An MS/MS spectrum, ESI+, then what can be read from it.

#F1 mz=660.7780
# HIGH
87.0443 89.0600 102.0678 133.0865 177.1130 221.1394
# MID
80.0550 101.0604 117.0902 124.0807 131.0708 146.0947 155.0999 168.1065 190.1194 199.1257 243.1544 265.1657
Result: By mass alone: 131.0708 C6H11O3+, 101.0604 C5H9O2+, 89.0600 C4H9O2+, 87.0443 C4H7O2+. Commonly read as 89.0600 (polyethylene glycol unit), though other structures fit. It comes off at 274 s.

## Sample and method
Sample origin: Homo sapiens
Instrument: maXis
Study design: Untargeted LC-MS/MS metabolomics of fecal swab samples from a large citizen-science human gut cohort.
Material: feces
Extract: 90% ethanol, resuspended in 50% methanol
Data set: AmericanGut3K dataset
Accession: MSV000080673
